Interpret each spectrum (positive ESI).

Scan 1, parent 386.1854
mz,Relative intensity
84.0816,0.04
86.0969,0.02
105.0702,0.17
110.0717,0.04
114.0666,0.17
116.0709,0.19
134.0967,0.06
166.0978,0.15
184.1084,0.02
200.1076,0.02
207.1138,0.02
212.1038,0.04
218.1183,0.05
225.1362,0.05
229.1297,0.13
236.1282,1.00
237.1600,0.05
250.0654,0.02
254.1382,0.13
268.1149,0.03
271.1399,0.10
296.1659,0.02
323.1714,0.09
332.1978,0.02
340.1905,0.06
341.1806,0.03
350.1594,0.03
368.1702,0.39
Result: Low-mass fragments fit 166.0978 C8H12N3O+, 134.0967 C9H12N+, 116.0709 C5H10NO2+, 105.0702 C8H9+. Retention 2.1 min.

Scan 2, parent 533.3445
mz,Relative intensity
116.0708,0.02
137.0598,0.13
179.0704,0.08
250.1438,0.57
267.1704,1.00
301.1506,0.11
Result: Tentative formulas, best first: C26H49N2O9+, score 0.42. Retention 2.1 min.

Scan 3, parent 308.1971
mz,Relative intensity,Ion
84.0814,0.02,C5H10N+
86.0971,0.02,C5H12N+
120.0814,0.01,C8H10N+
128.1072,0.01,C7H14NO+
130.0865,0.01,
137.1075,0.13,C8H13N2+
162.0557,0.01,C9H8NO2+
203.1551,0.01,C13H19N2+
220.1812,0.02,C13H22N3+ (C3H4O3 lost)
221.1649,0.05,C13H21N2O+ (C3H5NO2 lost)
222.1956,0.01,
246.1965,0.01,C15H24N3+ (CH2O3 lost)
262.1919,0.02,C15H24N3O+ (CH2O2 lost)
264.2071,0.12,C15H26N3O+ (CO2 lost)
266.1864,0.09,C14H24N3O2+ (C2H2O lost)
290.1870,0.02,C16H24N3O2+ (H2O lost)
308.1970,1.00,C16H26N3O3+ precursor
Result: Likely formula C16H25N3O3 ([M+H]+, ion C16H26N3O3+). Likely class: Carboxylic acids and derivatives. This scan alone may not settle the call. Retention 2.2 min.
Ranked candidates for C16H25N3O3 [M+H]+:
- 13% CC(=O)NC(CCCCNCCCc1cccnc1)C(=O)O (in silico)
- 3% CC(=O)NC(CCCCN=c1cc(C)n(C)c(C)c1)C(=O)O (in silico)
- 84% none of these

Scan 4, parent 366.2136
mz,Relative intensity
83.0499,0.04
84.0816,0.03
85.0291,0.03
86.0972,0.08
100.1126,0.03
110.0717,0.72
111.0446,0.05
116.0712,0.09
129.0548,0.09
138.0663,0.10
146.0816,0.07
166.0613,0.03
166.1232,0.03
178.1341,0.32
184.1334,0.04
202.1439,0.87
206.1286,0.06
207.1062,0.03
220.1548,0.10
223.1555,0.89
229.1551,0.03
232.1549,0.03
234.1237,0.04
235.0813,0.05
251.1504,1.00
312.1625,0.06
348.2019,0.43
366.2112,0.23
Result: Tentative formulas, best first: C16H32NO8+, score 0.65; C17H28N5O4+, score 0.32. Under C16H32NO8+: main product ions: 348.2019 C16H30NO7+, 251.1504 C11H23O6+, 235.0813 C9H15O7+, 223.1555 C10H23O5+, 220.1548 C10H22NO4+, 202.1439 C10H20NO3+, 146.0816 C6H12NO3+, 129.0548 C6H9O3+, 116.0712 C5H10NO2+, 111.0446 C6H7O2+, 86.0972 C5H12N+, 83.0499 C5H7O+. Precursor loses C6H10O4 to 220.1548. Retention 1.8 min.

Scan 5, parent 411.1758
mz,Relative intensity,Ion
84.0813,0.08,C5H10N+
86.0970,0.08,C5H12N+
96.0449,0.10,C5H6NO+
107.0495,0.08,C7H7O+
114.0553,0.16,C5H8NO2+
116.0711,0.30,C5H10NO2+
136.0756,0.19,C8H10NO+
148.0759,0.09,C9H10NO+
178.0499,0.12,C9H8NO3+
179.0345,0.18,C9H7O4+
182.0446,0.15,C8H8NO4+
196.0603,0.15,C9H10NO4+
214.0862,0.14,C13H12NO2+
232.0977,0.11,C13H14NO3+
238.0718,0.09,C11H12NO5+
250.1074,1.00,C13H16NO4+
251.1029,0.20,C12H15N2O4+
268.1189,0.09,C13H18NO5+
279.1345,0.19,C14H19N2O4+
298.0939,0.15,C13H16NO7+
316.1036,0.18,C13H18NO8+ (C6H9N lost)
339.0852,0.09,
357.1446,0.53,C19H21N2O5+ (3 H2O lost)
358.1137,0.33,
375.1554,0.52,C19H23N2O6+ (2 H2O lost)
376.1237,0.22,
393.1662,0.36,C19H25N2O7+ (H2O lost)
411.1788,0.24,C19H27N2O8+ precursor
Result: Tentative composition C19H27N2O8+. Retention 2.2 min.
Ranked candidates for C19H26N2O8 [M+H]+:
- 15% O=C(O)C1CCCN1C(=O)C(Cc1ccc(O)cc1)NCC1(O)OCC(O)C1O (in silico)
- 85% none of these

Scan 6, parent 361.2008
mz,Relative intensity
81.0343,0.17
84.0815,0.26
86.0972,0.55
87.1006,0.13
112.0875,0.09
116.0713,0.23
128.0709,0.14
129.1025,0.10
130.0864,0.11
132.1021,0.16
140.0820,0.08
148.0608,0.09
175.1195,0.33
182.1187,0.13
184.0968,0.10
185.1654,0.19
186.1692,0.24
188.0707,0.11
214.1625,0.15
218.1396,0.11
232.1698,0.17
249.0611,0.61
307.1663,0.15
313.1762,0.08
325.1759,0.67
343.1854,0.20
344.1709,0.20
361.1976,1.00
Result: Low-mass fragments fit 140.0820 C6H10N3O+, 132.1021 C6H14NO2+, 129.1025 C6H13N2O+, 128.0709 C6H10NO2+, 116.0713 C5H10NO2+, 86.0972 C5H12N+, 84.0815 C5H10N+, 81.0343 C5H5O+. Retention 1.9 min.

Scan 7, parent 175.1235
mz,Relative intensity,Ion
83.0861,0.07,C6H11+ (C5H4N2 lost)
84.9603,0.03,
85.0290,0.10,
87.0448,0.04,
91.0547,0.03,C7H7+ (C4H8N2 lost)
93.0703,0.04,C7H9+ (C4H6N2 lost)
94.0657,0.04,C6H8N+ (C5H7N lost)
97.0652,0.03,
100.9914,0.03,
111.0810,0.08,
112.0763,0.03,
115.0394,0.06,
115.0757,0.03,
118.0866,0.03,
126.9558,0.04,
129.1026,0.03,
130.0654,0.05,C9H8N+ (C2H7N lost)
132.0258,0.03,
144.9666,0.03,
147.0642,0.04,
147.0809,0.03,
147.0917,0.03,C9H11N2+ (C2H4 lost)
148.1122,0.40,C10H14N+ (HCN lost)
157.0491,0.03,
157.0762,0.03,
158.0607,0.05,
158.0968,0.12,C11H12N+ (NH3 lost)
175.1233,1.00,C11H15N2+ precursor
Result: Tentative composition C11H15N2+. Retention 2.0 min.

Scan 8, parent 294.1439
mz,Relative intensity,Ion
83.0610,0.38,C4H7N2+
84.0450,0.27,C4H6NO+
84.0815,0.08,C5H10N+
86.0974,0.07,C5H12N+
101.0719,0.07,C4H9N2O+
116.0712,0.03,
120.0812,1.00,C8H10N+
130.0868,0.04,
136.0621,0.03,
138.0530,0.04,
162.0555,0.03,
166.0865,0.51,C9H12NO2+
186.0921,0.07,C12H12NO+
191.1183,0.25,C11H15N2O+
195.1135,0.03,
197.0900,0.13,
208.9862,0.03,
219.1133,0.04,C12H15N2O2+ (C2H5NO2 lost)
223.1093,0.05,C11H15N2O3+ (C3H5NO lost)
230.1286,0.10,C13H16N3O+ (CH2O2 + H2O lost)
231.1133,0.36,C13H15N2O2+ (CH5NO2 lost)
232.0976,0.04,C13H14NO3+ (CH6N2O lost)
248.1293,0.03,
249.1983,0.03,
276.0868,0.04,
276.1346,0.77,C14H18N3O3+ (H2O lost)
277.1190,0.28,C14H17N2O4+ (NH3 lost)
294.1436,0.35,C14H20N3O4+ precursor
Result: Tentatively Gln-Phe, NC(=O)CCC(N)C(=O)NC(Cc1ccccc1)C(=O)O or a related isomer (C14H19N3O4, [M+H]+). Likely class: Carboxylic acids and derivatives. Retention 1.9 min.
Ranked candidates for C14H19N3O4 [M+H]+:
- 67% Gln-Phe, NC(=O)CCC(N)C(=O)NC(Cc1ccccc1)C(=O)O
- 33% none of these

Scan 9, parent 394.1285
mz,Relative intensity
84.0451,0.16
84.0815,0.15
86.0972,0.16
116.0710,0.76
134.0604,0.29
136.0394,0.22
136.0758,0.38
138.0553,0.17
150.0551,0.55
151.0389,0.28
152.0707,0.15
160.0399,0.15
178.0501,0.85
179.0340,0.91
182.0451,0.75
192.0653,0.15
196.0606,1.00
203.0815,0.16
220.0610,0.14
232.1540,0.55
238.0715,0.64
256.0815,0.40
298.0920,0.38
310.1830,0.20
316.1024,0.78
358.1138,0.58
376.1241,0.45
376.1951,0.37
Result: Tentative formulas, best first: C14H24N3O8S+, score 0.66. Top candidate: [M+H]+ of C14H23N3O8S. Under C14H24N3O8S+: fragment formulas: 316.1024 C13H18NO8+, 298.0920 C13H16NO7+, 256.0815 C11H14NO6+, 238.0715 C11H12NO5+, 232.1540 C11H22NO4+, 220.0610 C11H10NO4+, 203.0815 C11H11N2O2+, 196.0606 C9H10NO4+, 192.0653 C10H10NO3+, 182.0451 C8H8NO4+, 179.0340 C9H7O4+, 178.0501 C9H8NO3+, 160.0399 C9H6NO2+, 152.0707 C8H10NO2+, 151.0389 C8H7O3+, 150.0551 C8H8NO2+, 138.0553 C7H8NO2+, 136.0758 C8H10NO+, 136.0394 C7H6NO2+, 134.0604 C8H8NO+, 116.0710 C5H10NO2+, 86.0972 C5H12N+, 84.0815 C5H10N+, 84.0451 C4H6NO+. Retention 2.1 min.

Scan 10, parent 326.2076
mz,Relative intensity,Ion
84.0816,0.05,C5H10N+
86.0971,0.21,C5H12N+
98.0611,0.05,C5H8NO+
110.0721,0.05,C5H8N3+
116.0710,0.23,C5H10NO2+
120.0810,0.03,
121.0764,0.02,
126.0553,0.04,C6H8NO2+
147.0559,0.05,C8H7N2O+
161.1075,0.03,
178.0873,0.03,
183.1495,0.32,C10H19N2O+
188.0342,0.02,
211.1445,0.38,C11H19N2O2+
213.1235,1.00,C10H17N2O3+
227.1010,0.09,
308.1188,0.02,
308.1597,0.08,
308.1949,0.03,
326.2095,0.28,C16H28N3O4+ precursor
Result: Tentatively Ile-Pro-Pro, CCC(C)C(N)C(=O)N1CCCC1C(=O)N1CCCC1C(=O)O or a related isomer (C16H27N3O4, [M+H]+). Likely class: Polypeptides. Retention 1.9 min.
Ranked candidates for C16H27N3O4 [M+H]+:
- 24% Ile-Pro-Pro, CCC(C)C(N)C(=O)N1CCCC1C(=O)N1CCCC1C(=O)O
- 22% Leu-Pro-Pro, CC(C)CC(N)C(=O)N1CCCC1C(=O)N1CCCC1C(=O)O
- 54% none of these

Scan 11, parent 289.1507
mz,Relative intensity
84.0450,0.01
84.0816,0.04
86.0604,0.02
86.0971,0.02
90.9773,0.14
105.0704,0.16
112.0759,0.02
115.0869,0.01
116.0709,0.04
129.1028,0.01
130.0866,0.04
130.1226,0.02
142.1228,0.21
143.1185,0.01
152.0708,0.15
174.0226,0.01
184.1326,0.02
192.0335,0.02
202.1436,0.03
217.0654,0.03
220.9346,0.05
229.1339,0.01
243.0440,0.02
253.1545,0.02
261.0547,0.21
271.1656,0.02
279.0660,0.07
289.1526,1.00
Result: Low-mass fragments fit 152.0708 C8H10NO2+, 143.1185 C7H15N2O+, 142.1228 C8H16NO+, 130.0866 C6H12NO2+, 129.1028 C6H13N2O+, 116.0709 C5H10NO2+, 115.0869 C5H11N2O+, 112.0759 C6H10NO+, 86.0971 C5H12N+, 86.0604 C4H8NO+, 84.0816 C5H10N+, 84.0450 C4H6NO+. Retention 1.9 min.

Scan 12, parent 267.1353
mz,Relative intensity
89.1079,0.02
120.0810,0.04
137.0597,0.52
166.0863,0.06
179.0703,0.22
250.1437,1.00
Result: Tentative composition C13H19N2O4+. Retention 2.0 min.

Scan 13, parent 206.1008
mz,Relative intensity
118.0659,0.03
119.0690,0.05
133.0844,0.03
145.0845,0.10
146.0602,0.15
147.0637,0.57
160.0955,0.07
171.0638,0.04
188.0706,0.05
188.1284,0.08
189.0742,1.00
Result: The ion is C11H13N2O2+. The selected precursor is its M+1 isotope peak. Retention 1.8 min.

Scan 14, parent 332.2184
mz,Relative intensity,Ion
84.0814,0.04,C5H10N+
86.0971,1.00,C5H12N+
102.0555,0.02,
116.0711,0.04,
120.0659,0.04,
128.0708,0.02,
130.0499,0.03,
132.1020,0.05,C6H14NO2+
157.1340,0.02,
173.0928,0.03,
185.1651,0.61,C10H21N2O+
187.1080,0.06,C8H15N2O3+
199.1806,0.18,C11H23N2O+
201.0869,0.04,
201.1242,0.03,
202.0864,0.03,
203.1388,0.04,
213.1600,0.22,C11H21N2O2+
215.1380,0.05,
219.1347,0.04,C9H19N2O4+
227.1760,0.05,C12H23N2O2+
233.1494,0.04,C10H21N2O4+ (C5H9NO lost)
271.1566,0.03,
314.2088,0.05,C15H28N3O4+ (H2O lost)
Result: Tentatively Leu-Val-Thr, CC(C)CC(N)C(=O)NC(C(=O)NC(C(=O)O)C(C)O)C(C)C or a related isomer (C15H29N3O5, [M+H]+). Likely class: Polypeptides. Retention 2.1 min.
Ranked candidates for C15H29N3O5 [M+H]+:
- 9% Leu-Val-Thr, CC(C)CC(N)C(=O)NC(C(=O)NC(C(=O)O)C(C)O)C(C)C
- 5% Val-Leu-Thr, CC(C)CC(NC(=O)C(N)C(C)C)C(=O)NC(C(=O)O)C(C)O
- 4% Ile-Val-Thr, CCC(C)C(N)C(=O)NC(C(=O)NC(C(=O)O)C(C)O)C(C)C
- 82% none of these

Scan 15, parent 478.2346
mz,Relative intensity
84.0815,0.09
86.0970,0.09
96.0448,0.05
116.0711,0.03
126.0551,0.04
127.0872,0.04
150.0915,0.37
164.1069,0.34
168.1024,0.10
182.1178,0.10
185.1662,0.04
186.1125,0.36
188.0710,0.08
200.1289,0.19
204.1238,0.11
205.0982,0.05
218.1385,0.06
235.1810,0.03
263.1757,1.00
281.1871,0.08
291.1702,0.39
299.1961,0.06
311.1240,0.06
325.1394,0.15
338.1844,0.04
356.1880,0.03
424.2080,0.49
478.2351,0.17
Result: Low-mass fragments fit 96.0448 C5H6NO+, 86.0970 C5H12N+, 84.0815 C5H10N+. Retention 2.1 min.

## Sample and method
Organism: Mus musculus
Mass spectrometer: Q Exactive
Preparation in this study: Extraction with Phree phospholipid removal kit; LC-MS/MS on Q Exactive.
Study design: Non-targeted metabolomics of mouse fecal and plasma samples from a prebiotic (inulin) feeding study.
Sample: extract: Phree phospholipid removal kit; treatment: inulin prebiotic; material: feces
Title: Plasma and Fecal Samples
Tags: metabolomics, plasma
Accession: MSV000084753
